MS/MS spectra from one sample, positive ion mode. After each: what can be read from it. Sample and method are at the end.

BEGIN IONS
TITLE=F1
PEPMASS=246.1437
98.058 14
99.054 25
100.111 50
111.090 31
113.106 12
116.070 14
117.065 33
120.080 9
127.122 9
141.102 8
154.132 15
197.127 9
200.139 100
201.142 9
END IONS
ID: Likely formula C10H19N3O4 ([M+H]+, ion C10H20N3O4+). Elutes at 2.0 min.
Peak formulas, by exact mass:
- 200.139: C9H18N3O2+ (loss of CH2O2)
- 154.132: C8H16N3+ (loss of C2H4O4)
- 141.102: C7H13N2O+ (loss of C3H7NO3)
- 127.122: C7H15N2+ (loss of C3H5NO4)
- 120.080: C8H10N+ (loss of C2H10N2O4)
- 117.065: C4H9N2O2+ (loss of C6H11NO2)
- 116.070: C5H10NO2+ (loss of C5H10N2O2)
- 113.106: C6H13N2+ (loss of C4H7NO4)
- 111.090: C6H11N2+ (loss of C4H9NO4)
- 100.111: C6H14N+ (loss of C4H6N2O4)
- 99.054: C4H7N2O+ (loss of C6H13NO3)
- 98.058: C5H8NO+ (loss of C5H12N2O3)

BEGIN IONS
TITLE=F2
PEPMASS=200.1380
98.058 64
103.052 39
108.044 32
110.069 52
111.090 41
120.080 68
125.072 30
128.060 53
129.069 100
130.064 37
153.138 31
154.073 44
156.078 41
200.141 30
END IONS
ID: Unassigned. Elutes at 2.0 min.

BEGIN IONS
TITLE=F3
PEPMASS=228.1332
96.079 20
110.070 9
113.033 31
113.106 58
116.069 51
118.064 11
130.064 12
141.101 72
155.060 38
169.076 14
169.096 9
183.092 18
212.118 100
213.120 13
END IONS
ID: Fragments with one fitting formula: 116.069 C5H10NO2+, 113.106 C6H13N2+. Elutes at 2.0 min.

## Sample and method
Organism: Photorhabdus or Xenorhabdus
Instrument: impact
Preparation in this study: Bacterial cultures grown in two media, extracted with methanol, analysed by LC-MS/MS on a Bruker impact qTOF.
Extract: methanol
Method: Bruker impact qTOF LC-MS/MS
Material: bacterial culture extract
Data set: PhotoXeno Thai screen
Tags: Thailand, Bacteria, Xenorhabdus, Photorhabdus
